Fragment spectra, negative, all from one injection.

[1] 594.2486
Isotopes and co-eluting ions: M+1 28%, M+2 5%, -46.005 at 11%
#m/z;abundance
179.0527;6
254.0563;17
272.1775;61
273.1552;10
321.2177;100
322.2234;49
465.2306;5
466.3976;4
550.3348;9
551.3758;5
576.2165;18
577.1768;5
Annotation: Formula candidates: C28H40N3O9S- (77% of fragment height). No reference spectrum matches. Elutes at 3911 s. CE 35.

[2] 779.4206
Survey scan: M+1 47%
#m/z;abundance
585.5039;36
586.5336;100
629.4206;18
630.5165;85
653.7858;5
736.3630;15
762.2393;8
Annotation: Best ion formula, uncertain: C41H63O14-. This scan alone may not settle the call. Much of the strong signal is not assigned to this ion. Elutes at 4006 s. CE 35.

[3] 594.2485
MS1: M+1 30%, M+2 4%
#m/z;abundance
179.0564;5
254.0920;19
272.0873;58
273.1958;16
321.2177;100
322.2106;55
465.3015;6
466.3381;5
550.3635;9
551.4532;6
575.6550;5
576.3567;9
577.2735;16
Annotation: Formula candidates: C28H40N3O9S- (64% of fragment height). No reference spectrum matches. Elutes at 3908 s. CE 35.

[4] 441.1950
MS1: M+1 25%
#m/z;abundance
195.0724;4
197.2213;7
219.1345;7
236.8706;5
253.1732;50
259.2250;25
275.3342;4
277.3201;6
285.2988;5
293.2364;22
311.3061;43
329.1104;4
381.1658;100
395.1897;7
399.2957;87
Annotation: Fragments: 395.1897 C22H24FN4O2-, 219.1345 C9H19N2O4-. Best ion formula, uncertain: C23H26FN4O4-. Much of the strong signal is not assigned to this ion. Elutes at 4003 s. CE 35.

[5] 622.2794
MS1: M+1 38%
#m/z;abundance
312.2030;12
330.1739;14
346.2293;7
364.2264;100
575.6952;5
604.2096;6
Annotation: Formula candidates: C30H44N3O9S- (65% of fragment height). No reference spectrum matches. Elutes at 3848 s. CE 35.

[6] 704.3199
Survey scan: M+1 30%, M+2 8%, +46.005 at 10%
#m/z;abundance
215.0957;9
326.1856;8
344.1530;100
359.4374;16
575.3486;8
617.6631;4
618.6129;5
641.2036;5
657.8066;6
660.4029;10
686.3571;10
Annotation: Formula candidates: C39H50N3O5S2- (45% of fragment height). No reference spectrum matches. Elutes at 3993 s. CE 35.

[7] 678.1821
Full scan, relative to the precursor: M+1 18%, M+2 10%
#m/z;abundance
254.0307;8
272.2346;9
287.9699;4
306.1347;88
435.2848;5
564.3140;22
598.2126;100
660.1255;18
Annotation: Formula candidates: C27H37NO17P- (61% of fragment height). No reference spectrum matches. Elutes at 3899 s. CE 35.

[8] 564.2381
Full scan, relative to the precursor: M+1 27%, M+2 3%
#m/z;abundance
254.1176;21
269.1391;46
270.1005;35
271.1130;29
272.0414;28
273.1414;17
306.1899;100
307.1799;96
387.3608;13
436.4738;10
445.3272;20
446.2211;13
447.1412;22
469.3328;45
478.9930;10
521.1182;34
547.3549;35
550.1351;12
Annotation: Formula candidates: C27H38N3O8S- (54% of fragment height). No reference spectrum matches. Elutes at 3846 s. CE 35.

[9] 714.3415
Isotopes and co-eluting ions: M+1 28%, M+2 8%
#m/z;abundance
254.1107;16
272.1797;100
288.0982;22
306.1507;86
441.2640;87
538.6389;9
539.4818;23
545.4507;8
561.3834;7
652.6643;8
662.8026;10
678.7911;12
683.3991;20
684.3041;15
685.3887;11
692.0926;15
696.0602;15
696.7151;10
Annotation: Formula candidates: C38H53NO10P- (50% of fragment height). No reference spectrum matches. Elutes at 4017 s. CE 35.

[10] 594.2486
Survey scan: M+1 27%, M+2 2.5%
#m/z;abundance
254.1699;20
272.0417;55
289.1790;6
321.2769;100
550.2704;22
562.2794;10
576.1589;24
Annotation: Formula candidates: C28H40N3O9S- (60% of fragment height). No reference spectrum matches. Elutes at 3848 s. CE 35.

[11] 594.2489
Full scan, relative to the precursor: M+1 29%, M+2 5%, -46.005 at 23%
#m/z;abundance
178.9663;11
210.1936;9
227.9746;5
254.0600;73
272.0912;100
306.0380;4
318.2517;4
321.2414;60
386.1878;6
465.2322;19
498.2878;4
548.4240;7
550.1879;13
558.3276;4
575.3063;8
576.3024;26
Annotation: Formula candidates: C28H40N3O9S- (65% of fragment height). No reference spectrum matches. Elutes at 3942 s. CE 35.

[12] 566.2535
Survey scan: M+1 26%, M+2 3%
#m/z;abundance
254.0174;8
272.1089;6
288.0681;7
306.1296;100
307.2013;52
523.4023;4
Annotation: Formula candidates: C27H40N3O8S- (62% of fragment height). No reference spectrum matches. Elutes at 3907 s. CE 35.

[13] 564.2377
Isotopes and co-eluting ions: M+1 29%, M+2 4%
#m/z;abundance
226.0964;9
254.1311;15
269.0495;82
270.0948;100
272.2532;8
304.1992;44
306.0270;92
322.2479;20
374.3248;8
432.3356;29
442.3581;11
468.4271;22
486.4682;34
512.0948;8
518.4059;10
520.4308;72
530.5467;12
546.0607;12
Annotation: Formula candidates: C27H38N3O8S- (50% of fragment height). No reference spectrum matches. Elutes at 3998 s. CE 35.

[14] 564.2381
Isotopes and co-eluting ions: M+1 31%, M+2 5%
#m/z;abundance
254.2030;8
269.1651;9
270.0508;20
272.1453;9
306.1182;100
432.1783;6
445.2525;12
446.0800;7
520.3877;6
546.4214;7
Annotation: Formula candidates: C27H38N3O8S- (72% of fragment height). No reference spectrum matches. Elutes at 3840 s. CE 35.

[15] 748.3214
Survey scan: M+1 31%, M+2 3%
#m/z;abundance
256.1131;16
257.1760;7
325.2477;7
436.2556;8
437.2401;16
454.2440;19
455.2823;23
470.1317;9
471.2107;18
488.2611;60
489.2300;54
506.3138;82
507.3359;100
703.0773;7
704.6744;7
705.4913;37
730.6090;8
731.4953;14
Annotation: Formula candidates: C34H54NO15S- (74% of fragment height). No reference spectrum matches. Elutes at 3960 s. CE 35.

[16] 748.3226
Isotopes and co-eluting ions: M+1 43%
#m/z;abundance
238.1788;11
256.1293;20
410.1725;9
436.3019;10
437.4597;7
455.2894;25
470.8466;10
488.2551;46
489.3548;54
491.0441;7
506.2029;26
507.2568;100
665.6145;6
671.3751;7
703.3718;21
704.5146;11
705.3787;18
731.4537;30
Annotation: Formula candidates: C43H46N3O9- (56% of fragment height). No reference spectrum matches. Elutes at 3988 s. CE 35.

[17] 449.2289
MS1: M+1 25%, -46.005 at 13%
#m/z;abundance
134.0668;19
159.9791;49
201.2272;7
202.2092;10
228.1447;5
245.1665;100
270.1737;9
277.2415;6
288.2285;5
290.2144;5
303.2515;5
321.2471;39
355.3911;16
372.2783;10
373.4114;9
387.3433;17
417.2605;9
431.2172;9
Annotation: Main product ions: 431.2172 C23H31N2O6-, 245.1665 C15H21N2O-. Best ion formula, uncertain: C23H33N2O7-. Much of the strong signal is not assigned to this ion. Elutes at 3954 s. CE 35.

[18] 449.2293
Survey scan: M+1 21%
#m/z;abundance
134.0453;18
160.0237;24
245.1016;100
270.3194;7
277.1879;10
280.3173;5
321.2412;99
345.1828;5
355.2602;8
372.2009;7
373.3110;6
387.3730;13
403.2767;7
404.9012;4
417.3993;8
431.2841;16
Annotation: Fragment formulas: 345.1828 C19H25N2O4-, 134.0453 C4H8NO4-. Best ion formula, uncertain: C23H33N2O7-. Elutes at 3927 s. CE 35.

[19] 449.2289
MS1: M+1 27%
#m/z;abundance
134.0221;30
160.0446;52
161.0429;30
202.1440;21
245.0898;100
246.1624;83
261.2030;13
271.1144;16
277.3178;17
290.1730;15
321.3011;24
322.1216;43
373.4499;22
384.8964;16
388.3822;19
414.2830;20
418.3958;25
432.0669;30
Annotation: No formula scored well. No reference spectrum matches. Elutes at 3947 s. CE 35.

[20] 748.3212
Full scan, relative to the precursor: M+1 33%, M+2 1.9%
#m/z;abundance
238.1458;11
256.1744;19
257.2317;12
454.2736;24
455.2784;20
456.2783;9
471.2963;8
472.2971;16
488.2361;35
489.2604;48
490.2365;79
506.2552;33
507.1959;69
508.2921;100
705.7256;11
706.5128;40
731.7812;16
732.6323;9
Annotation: Formula candidates: C44H47FN3O5S- (83% of fragment height). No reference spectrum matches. Elutes at 3965 s. CE 35.

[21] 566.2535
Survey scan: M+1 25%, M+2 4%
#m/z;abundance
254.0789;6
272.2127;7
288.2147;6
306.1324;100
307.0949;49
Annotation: Formula candidates: C27H40N3O8S- (72% of fragment height). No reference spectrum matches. Elutes at 3908 s. CE 35.

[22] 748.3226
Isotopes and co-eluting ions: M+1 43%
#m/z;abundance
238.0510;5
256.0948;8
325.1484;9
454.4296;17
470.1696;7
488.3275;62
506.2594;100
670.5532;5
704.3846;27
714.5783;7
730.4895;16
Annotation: Formula candidates: C43H46N3O9- (63% of fragment height). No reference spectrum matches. Elutes at 3987 s. CE 35.

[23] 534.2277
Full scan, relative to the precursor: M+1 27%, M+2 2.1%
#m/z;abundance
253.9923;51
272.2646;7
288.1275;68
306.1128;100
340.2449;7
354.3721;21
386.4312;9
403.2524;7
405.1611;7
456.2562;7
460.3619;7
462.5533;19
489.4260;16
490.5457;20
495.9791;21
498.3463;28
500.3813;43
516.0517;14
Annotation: Formula candidates: C26H36N3O7S- (35% of fragment height). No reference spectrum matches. Elutes at 4018 s. CE 35.

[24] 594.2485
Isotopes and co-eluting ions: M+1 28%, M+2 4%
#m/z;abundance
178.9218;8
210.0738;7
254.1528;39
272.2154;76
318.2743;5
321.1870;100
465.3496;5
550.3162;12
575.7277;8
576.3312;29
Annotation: Formula candidates: C28H40N3O9S- (56% of fragment height). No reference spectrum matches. Elutes at 3877 s. CE 35.

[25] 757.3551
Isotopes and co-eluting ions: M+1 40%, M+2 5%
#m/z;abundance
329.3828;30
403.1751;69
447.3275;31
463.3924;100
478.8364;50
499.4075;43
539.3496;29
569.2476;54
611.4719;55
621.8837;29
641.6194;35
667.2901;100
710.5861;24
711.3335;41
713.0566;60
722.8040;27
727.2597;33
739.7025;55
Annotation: Formula candidates: C39H53N2O13- (41% of fragment height). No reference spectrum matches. Elutes at 3879 s. CE 35.

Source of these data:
Listed for the study as a whole: Petroselinum crispum, blank sample
MS platform: LTQ-FT (Thermo Fisher Scientific)
Run details: tissue: root; treatment: cultivation shelf grown; cultivar: Paramount; organism: Petroselinum crispum
Study: LC-MS analysis of parsley
